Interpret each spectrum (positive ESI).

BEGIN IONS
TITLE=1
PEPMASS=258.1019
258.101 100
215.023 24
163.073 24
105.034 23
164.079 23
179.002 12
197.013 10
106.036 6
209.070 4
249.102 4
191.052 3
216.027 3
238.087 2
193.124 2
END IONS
Reads as calcium adduct ion (CaC10H20NO4+). RT = 234 s

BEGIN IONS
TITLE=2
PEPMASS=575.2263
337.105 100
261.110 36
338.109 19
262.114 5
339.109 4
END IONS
Best ion formula, uncertain: C31H36NaO9+. RT = 236 s

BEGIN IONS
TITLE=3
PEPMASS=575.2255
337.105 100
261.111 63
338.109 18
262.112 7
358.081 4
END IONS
Best ion formula, uncertain: C31H36NaO9+. RT = 237 s

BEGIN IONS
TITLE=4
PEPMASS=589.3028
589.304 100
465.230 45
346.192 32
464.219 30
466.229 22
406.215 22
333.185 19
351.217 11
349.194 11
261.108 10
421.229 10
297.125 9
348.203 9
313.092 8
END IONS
Best ion formula, uncertain: C33H41N4O6+. This scan alone may not settle the call. RT = 237 s

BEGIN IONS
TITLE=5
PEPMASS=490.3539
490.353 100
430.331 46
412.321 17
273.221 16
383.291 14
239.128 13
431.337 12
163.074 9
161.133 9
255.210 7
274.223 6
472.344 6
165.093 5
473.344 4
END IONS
Losses from the precursor: H2O to 472.344, C2H4O2 to 430.331. The ion is C29H48NO5+. This scan alone may not settle the call. RT = 238 s

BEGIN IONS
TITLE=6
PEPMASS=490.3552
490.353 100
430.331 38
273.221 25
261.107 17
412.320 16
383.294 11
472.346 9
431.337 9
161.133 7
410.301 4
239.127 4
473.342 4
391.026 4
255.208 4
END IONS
Losses from the precursor: H2O to 472.346. Best ion formula, uncertain: C29H48NO5+. This scan alone may not settle the call. RT = 239 s

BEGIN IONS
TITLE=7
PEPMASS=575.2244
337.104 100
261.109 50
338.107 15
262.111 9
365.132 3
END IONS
Fragments: 337.104 C18H18NaO5+, 261.109 C13H18NaO4+. Best ion formula, uncertain: C31H36NaO9+. RT = 240 s

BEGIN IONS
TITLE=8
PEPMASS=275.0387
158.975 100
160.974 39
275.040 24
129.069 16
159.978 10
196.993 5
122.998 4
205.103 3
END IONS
Peaks explained: 158.975 C7H5Cl2+, 129.069 C10H9+. Best ion formula, uncertain: C16H13Cl2+. RT = 241 s

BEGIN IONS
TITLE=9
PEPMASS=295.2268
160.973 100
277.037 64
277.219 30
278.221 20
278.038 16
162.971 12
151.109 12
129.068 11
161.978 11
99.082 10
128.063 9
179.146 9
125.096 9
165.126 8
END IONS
Fragments: 165.126 C11H17O+, 125.096 C8H13O+. Likely formula C18H30O3 ([M+H]+, ion C18H31O3+). Much of the strong signal is not assigned to this ion. RT = 241 s

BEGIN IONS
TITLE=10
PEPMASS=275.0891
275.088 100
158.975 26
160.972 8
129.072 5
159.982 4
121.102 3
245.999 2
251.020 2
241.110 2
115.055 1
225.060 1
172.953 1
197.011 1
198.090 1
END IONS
Small ions: 121.102 C9H13+, 115.055 C9H7+. RT = 243 s

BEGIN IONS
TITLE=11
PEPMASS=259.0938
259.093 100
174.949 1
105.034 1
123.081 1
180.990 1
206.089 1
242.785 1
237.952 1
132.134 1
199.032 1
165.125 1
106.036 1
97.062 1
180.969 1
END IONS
Best ion formula, uncertain: C13H16NaO4+. This scan alone may not settle the call. RT = 247 s

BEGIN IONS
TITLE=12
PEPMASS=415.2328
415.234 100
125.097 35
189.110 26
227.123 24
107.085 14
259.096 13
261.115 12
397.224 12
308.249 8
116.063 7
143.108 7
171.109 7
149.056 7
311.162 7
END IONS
Best ion formula, uncertain: C21H35O8+. This scan alone may not settle the call. RT = 248 s

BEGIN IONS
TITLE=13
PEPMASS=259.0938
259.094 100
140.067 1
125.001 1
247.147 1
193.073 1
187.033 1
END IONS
Best ion formula, uncertain: C13H16NaO4+. This scan alone may not settle the call. RT = 248 s

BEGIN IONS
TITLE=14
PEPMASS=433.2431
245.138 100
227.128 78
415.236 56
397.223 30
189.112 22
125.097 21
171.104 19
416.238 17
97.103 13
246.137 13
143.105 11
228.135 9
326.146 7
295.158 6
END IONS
Losses from the precursor: 2 H2O to 397.223. Best ion formula, uncertain: C21H37O9+. RT = 249 s

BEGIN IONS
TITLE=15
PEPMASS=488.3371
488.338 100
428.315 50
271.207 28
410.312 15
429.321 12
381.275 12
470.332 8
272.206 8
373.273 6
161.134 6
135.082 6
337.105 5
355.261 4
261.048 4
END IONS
Losses from the precursor: C2H4O2 to 428.315. The ion is C29H46NO5+. This scan alone may not settle the call. RT = 250 s

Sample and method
Source: Homo sapiens
Mass spectrometer: maXis
Study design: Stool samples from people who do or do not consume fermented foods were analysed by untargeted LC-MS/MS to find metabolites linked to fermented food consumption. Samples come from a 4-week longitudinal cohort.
Material: feces
Dataset: Danone fermentation study
